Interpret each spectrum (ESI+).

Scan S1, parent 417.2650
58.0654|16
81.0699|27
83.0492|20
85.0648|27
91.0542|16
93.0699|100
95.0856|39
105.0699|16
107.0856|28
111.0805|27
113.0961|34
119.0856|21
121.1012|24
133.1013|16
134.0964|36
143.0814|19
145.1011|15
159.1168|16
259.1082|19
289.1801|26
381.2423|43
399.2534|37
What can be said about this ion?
Precursor loses H2O to 399.2534. Low-mass fragments fit 159.1168 C12H15+, 145.1011 C11H13+, 143.0814 C6H11N2O2+, 134.0964 C9H12N+, 133.1013 C10H13+, 119.0856 C9H11+, 113.0961 C7H13O+, 111.0805 C7H11O+, 107.0856 C8H11+, 105.0699 C8H9+, 95.0856 C7H11+, 93.0699 C7H9+, 91.0542 C7H7+, 85.0648 C5H9O+, 83.0492 C5H7O+, 81.0699 C6H9+, 58.0654 C3H8N+. Possible markers: 91.0542 (benzyl or tropylium). Formula candidates: C18H37N6O3S+ (96% of fragment height). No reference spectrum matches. RT = 4.3 min

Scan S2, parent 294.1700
67.0544|9 (C5H7+)
81.0699|11 (C6H9+)
83.0492|10 (C5H7O+)
93.0699|8 (C7H9+)
95.0855|17 (C7H11+)
107.0855|11 (C8H11+)
109.1012|13 (C8H13+)
119.0856|8 (C9H11+)
121.1012|9
133.1013|9 (C10H13+)
139.0390|40 (C7H7O3+)
145.1012|16 (C11H13+)
161.0960|8 (C11H13O+)
203.1069|11 (C13H15O2+)
205.1224|27 (C13H17O2+)
221.1171|19 (C13H17O3+)
231.1017|17 (C14H15O3+)
249.1121|100 (C14H17O4+)
250.1154|10
258.0844|11
275.2003|24
276.2034|9
Best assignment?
Ion formula probably C16H24NO4+. RT = 4.4 min

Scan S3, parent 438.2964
70.0652|25 (C4H8N+)
86.0964|100 (C5H12N+)
87.0997|4
100.1121|6 (C6H14N+)
184.1333|46 (C10H18NO2+)
212.1282|67 (C11H18NO3+)
213.1315|5
297.2172|4
325.2121|6 (C17H29N2O4+)
438.2964|19 (precursor)
Identity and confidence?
Likely formula C23H39N3O5 ([M+H]+, ion C23H40N3O5+). Likely class: Peptidomimetics. RT = 4.4 min

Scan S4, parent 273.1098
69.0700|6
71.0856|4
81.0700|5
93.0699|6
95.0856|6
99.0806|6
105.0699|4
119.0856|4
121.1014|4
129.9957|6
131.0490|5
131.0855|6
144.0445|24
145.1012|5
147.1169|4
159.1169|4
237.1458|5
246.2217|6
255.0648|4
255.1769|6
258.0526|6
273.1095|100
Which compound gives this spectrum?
Low-mass fragments fit 159.1169 C12H15+, 147.1169 C11H15+, 145.1012 C11H13+, 131.0855 C10H11+, 119.0856 C9H11+, 105.0699 C8H9+, 99.0806 C6H11O+, 95.0856 C7H11+, 93.0699 C7H9+, 81.0700 C6H9+, 71.0856 C5H11+, 69.0700 C5H9+. No confident formula. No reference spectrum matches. RT = 4.5 min

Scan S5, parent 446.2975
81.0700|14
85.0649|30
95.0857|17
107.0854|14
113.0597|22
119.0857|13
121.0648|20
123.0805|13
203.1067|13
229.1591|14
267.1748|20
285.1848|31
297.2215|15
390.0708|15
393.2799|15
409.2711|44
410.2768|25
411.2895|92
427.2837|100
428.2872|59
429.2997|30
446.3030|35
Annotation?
Likely formula C27H40O5 ([M+H]+, ion C27H41O5+). The selected precursor is its M+1 isotope peak. RT = 4.3 min

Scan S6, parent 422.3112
67.0544|42 (C5H7+)
81.0700|79 (C6H9+)
93.0699|43 (C7H9+)
95.0855|49 (C7H11+)
99.0805|52 (C6H11O+)
107.0856|35 (C8H11+)
109.1013|42 (C8H13+)
123.1168|57 (C9H15+)
125.0961|44 (C8H13O+)
133.1014|30 (C10H13+)
135.1170|30 (C10H15+)
151.1119|37 (C10H15O+)
159.1170|34 (C12H15+)
161.1325|32 (C12H17+)
173.1169|49 (C9H17O3+)
177.0886|64
189.1123|66 (C9H17O4+)
195.1376|44 (C12H19O2+)
207.0993|57
208.1023|31
277.2163|100 (C18H29O2+)
405.2389|44
What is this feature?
Probably MG 18:1;O3, C21H40O7, as [M+NH4]+. RT = 4.5 min

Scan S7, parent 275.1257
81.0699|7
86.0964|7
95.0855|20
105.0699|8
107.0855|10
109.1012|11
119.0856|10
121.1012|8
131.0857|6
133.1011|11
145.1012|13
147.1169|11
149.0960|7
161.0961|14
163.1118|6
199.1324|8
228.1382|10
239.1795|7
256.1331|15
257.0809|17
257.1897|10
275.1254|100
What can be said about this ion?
Low-mass fragments fit 163.1118 C11H15O+, 149.0960 C10H13O+, 147.1169 C11H15+, 145.1012 C11H13+, 133.1011 C10H13+, 131.0857 C10H11+, 119.0856 C9H11+, 109.1012 C8H13+, 107.0855 C8H11+, 105.0699 C8H9+, 95.0855 C7H11+, 86.0964 C5H12N+, 81.0699 C6H9+. Possible markers: 86.0964 (leucine or isoleucine immonium). No confident formula. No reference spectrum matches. RT = 4.3 min

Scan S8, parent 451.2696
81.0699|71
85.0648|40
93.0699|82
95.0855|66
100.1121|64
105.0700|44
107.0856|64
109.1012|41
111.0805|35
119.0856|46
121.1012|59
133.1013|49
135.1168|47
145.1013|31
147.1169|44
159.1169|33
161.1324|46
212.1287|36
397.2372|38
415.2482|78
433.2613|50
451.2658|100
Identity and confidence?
Precursor loses 2 H2O to 415.2482, 3 H2O to 397.2372. Low-mass fragments fit 161.1324 C12H17+, 159.1169 C12H15+, 147.1169 C11H15+, 145.1013 C11H13+, 135.1168 C10H15+, 133.1013 C10H13+, 119.0856 C9H11+, 111.0805 C7H11O+, 109.1012 C8H13+, 107.0856 C8H11+, 105.0700 C8H9+, 100.1121 C6H14N+, 95.0855 C7H11+, 93.0699 C7H9+, 85.0648 C5H9O+, 81.0699 C6H9+. No confident formula. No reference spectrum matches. RT = 4.5 min

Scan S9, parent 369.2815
67.0543|24 (C5H7+)
69.0700|32 (C5H9+)
81.0699|46 (C6H9+)
93.0699|36 (C7H9+)
95.0855|57 (C7H11+)
105.0699|22 (C8H9+)
107.0855|41 (C8H11+)
109.1012|47 (C8H13+)
119.0855|32 (C9H11+)
121.1012|37
133.1012|27 (C10H13+)
135.1168|27 (C10H15+)
145.1012|20 (C11H13+)
147.1168|35 (C11H15+)
149.1325|20 (C11H17+)
159.1169|23 (C12H15+)
161.1324|28 (C12H17+)
201.1640|23 (C15H21+)
259.2052|20 (C18H27O+)
277.2162|47 (C18H29O2+)
351.2679|38 (C25H35O+)
369.2791|100 (precursor)
What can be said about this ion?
Ion formula probably C25H37O2+. RT = 4.5 min

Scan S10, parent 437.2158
70.0652|13 (C4H8N+)
86.0964|54 (C5H12N+)
184.1332|24 (C10H18NO2+)
211.0842|3 (C11H12N2NaO+)
212.1281|33 (C11H18NO3+)
297.2168|2
317.0806|2
325.2122|3
401.1946|7
419.2052|2
437.2156|100 (precursor)
What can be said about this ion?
[M+Na]+ of C22H30N4O4; probably Tentoxin, CC(C)CC1NC(=O)C(C)N(C)C(=O)CNC(=O)C(=Cc2ccccc2)N(C)C1=O or a near isomer. Likely class: Carboxylic acids and derivatives. RT = 4.6 min.
Structure candidates for C22H30N4O4 [M+Na]+, most likely first: Tentoxin, CC(C)CC1NC(=O)C(C)N(C)C(=O)CNC(=O)C(=Cc2ccccc2)N(C)C1=O, p=0.81 | something else, p=0.19

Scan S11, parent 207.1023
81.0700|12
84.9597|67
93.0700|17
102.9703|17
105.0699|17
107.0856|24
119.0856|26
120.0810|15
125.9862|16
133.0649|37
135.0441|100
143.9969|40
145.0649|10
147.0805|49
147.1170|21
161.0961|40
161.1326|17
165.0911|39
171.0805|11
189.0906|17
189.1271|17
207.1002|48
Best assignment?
Precursor loses H2O to 189.0906, C2H2O to 165.0911, CH2O2 to 161.0961, C2H4O2 to 147.0805. Low-mass fragments fit 147.1170 C11H15+, 119.0856 C9H11+, 107.0856 C8H11+, 105.0699 C8H9+, 93.0700 C7H9+, 81.0700 C6H9+. No confident formula. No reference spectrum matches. RT = 4.3 min

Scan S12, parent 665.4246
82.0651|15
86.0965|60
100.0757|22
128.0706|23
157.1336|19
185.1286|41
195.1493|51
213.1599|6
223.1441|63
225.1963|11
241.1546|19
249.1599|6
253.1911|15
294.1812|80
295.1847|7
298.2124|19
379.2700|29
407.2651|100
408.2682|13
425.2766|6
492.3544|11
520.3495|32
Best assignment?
Low-mass fragments fit 157.1336 C8H17N2O+, 128.0706 C6H10NO2+, 100.0757 C5H10NO+, 86.0965 C5H12N+, 82.0651 C5H8N+. Possible markers: 86.0965 (leucine or isoleucine immonium). No confident formula. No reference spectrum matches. RT = 4.3 min

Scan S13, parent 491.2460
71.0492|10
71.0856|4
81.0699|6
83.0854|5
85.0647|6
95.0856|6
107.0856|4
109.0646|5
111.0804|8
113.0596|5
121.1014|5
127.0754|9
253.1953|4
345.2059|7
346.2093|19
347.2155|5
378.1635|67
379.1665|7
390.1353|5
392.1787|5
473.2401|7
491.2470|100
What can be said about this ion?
Low-mass fragments fit 127.0754 C7H11O2+, 113.0596 C6H9O2+, 111.0804 C7H11O+, 109.0646 C7H9O+, 107.0856 C8H11+, 95.0856 C7H11+, 85.0647 C5H9O+, 83.0854 C6H11+, 81.0699 C6H9+, 71.0856 C5H11+, 71.0492 C4H7O+. No confident formula. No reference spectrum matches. RT = 4.3 min

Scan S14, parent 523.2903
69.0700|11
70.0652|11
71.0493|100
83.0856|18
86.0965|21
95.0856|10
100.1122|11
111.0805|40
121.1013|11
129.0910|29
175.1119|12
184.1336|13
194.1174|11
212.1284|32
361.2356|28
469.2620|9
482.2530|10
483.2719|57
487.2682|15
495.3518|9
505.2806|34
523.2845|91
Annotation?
Precursor loses H2O to 505.2806, 2 H2O to 487.2682. Low-mass fragments fit 129.0910 C7H13O2+, 111.0805 C7H11O+, 100.1122 C6H14N+, 95.0856 C7H11+, 86.0965 C5H12N+, 83.0856 C6H11+, 71.0493 C4H7O+, 70.0652 C4H8N+, 69.0700 C5H9+. Possible markers: 86.0965 (leucine or isoleucine immonium). Formula candidates: C29H39N4O5+ (93% of fragment height). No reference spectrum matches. RT = 4.5 min

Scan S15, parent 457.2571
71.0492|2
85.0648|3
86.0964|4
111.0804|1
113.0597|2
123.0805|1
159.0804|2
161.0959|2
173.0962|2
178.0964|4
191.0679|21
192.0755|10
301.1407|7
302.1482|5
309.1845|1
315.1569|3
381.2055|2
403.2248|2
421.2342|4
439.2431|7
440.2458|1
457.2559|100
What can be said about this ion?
Low-mass fragments fit 123.0805 C8H11O+, 113.0597 C6H9O2+, 111.0804 C7H11O+, 86.0964 C5H12N+, 85.0648 C5H9O+, 71.0492 C4H7O+. Possible markers: 86.0964 (leucine or isoleucine immonium). No confident formula. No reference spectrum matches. RT = 4.3 min

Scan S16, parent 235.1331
69.0700|5 (C5H9+)
81.0699|6 (C6H9+)
93.0699|7 (C7H9+)
95.0855|5 (C7H11+)
105.0699|13 (C8H9+)
107.0855|10 (C8H11+)
119.0856|19 (C9H11+)
121.1012|7
133.1013|8 (C10H13+)
147.1168|7 (C11H15+)
161.0963|9 (C11H13O+)
161.1325|88 (C12H17+)
162.1358|8
175.0754|11 (C11H11O2+)
175.1116|7 (C12H15O+)
179.1430|5 (C12H19O+)
189.0911|12 (C12H13O2+)
189.1273|13 (C13H17O+)
191.0703|11 (C11H11O3+)
217.0864|32
217.1219|34 (C14H17O2+)
235.1326|100 (precursor)
Annotation?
Likely formula C14H18O3 ([M+H]+, ion C14H19O3+). RT = 4.4 min.
Structure candidates for C14H18O3 [M+H]+, most likely first: 3-oxatetracyclo[7.2.2.25,8.01,5]pentadecane-2,4-dione, O=C1OC(=O)C23CCC(CC2)C2CCC13CC2, p=0.07 | CC1(C)CCCC2=C1CC1C(=O)OC(=O)C1C2, p=0.06 | something else, p=0.87

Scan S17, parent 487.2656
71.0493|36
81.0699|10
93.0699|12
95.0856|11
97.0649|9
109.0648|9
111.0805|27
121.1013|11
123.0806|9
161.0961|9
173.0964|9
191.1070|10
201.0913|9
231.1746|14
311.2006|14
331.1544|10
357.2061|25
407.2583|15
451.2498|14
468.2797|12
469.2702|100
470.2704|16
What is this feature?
Ion formula probably C26H40NaO7+. This scan alone may not settle the call. RT = 4.5 min

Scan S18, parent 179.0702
56.9651|17
58.0654|17
81.0700|10 (C6H9+)
91.0542|19 (C7H7+)
95.0492|38 (C6H7O+)
105.0700|33 (C8H9+)
119.0492|43 (C8H7O+)
119.0856|20
120.0445|46
121.0648|15 (C8H9O+)
124.0393|11
133.0649|48 (C9H9O+)
133.1013|16
137.0599|14 (C8H9O2+)
138.0550|14
138.0913|14
149.0598|20 (C9H9O2+)
150.0913|22
151.0756|12 (C9H11O2+)
161.0597|80 (C10H9O2+)
161.0959|11
179.0705|100 (precursor)
Annotation?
Likely formula C10H10O3 ([M+H]+, ion C10H11O3+). RT = 4.3 min

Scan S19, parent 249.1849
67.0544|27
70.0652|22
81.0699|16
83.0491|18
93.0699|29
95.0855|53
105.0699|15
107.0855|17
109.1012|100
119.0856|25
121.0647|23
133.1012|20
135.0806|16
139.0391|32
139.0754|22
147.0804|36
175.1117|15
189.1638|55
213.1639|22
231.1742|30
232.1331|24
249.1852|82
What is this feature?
Precursor loses H2O to 231.1742, 2 H2O to 213.1639, C2H4O2 to 189.1638. Low-mass fragments fit 139.0754 C8H11O2+, 135.0806 C9H11O+, 133.1012 C10H13+, 121.0647 C8H9O+, 119.0856 C9H11+, 109.1012 C8H13+, 107.0855 C8H11+, 105.0699 C8H9+, 95.0855 C7H11+, 93.0699 C7H9+, 83.0491 C5H7O+, 81.0699 C6H9+, 70.0652 C4H8N+, 67.0544 C5H7+. Possible markers: 70.0652 (proline immonium). No confident formula. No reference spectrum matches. RT = 4.6 min

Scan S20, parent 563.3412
86.0964|7 (C5H12N+)
184.1331|4
212.1281|6 (C11H18NO3+)
234.1100|4 (C11H17NNaO3+)
251.1366|10 (C11H20N2NaO3+)
252.1204|18 (C11H19NNaO4+)
319.1986|5
332.6826|4
351.1889|5 (C16H28N2NaO5+)
362.2048|12 (C17H29N3NaO4+)
365.2044|96
366.2075|9
416.2883|14 (C22H39N3NaO3+)
460.2780|100 (C23H39N3NaO5+)
461.2812|15
474.2937|5 (C24H41N3NaO5+)
478.2884|32 (C23H41N3NaO6+)
479.2915|5
563.3409|69 (precursor)
Identity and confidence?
Likely formula C27H48N4O7 ([M+Na]+, ion C27H48N4NaO7+). RT = 4.6 min

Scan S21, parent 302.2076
58.0654|19 (C3H8N+)
69.0701|3
86.0601|11 (C4H8NO+)
100.1121|100 (C6H14N+)
101.1154|4
114.0550|32 (C5H8NO2+)
175.1078|39 (C7H15N2O3+)
189.1024|7 (C11H13N2O+)
213.1602|5 (C11H21N2O2+)
217.0976|4
250.1222|6
259.1277|3
261.0760|13
302.2074|8 (precursor)
Which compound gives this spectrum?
Likely formula C14H27N3O4 ([M+H]+, ion C14H28N3O4+). RT = 4.6 min

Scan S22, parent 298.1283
71.0856|5 (C5H11+)
81.0700|6 (C6H9+)
93.0699|4
95.0856|7 (C7H11+)
99.0805|4 (C6H11O+)
109.1013|4
111.0441|7 (C6H7O2+)
139.0391|4
139.0733|6
147.0805|6 (C10H11O+)
179.1067|4
181.0860|30 (C10H13O3+)
191.0704|4
205.0861|7 (C12H13O3+)
209.1173|16 (C12H17O3+)
223.0966|100 (C12H15O4+)
224.1024|13
251.1271|4
253.1432|10
256.2637|6
279.2317|4
298.1285|24 (precursor)
What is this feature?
Ion formula probably C14H20NO6+. RT = 4.4 min

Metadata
Source: Alternaria
MS platform: Q Exactive
Study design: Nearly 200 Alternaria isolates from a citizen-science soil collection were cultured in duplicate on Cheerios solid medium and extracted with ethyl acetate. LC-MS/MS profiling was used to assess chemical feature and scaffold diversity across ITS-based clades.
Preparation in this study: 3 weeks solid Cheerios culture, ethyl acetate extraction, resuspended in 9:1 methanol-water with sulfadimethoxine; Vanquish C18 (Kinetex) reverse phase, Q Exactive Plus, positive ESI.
Time: 3 weeks
Extract: ethyl acetate
Method: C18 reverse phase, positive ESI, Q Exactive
Material: fungal culture extract
Study: Chemical and Genetic Fungal Diversity
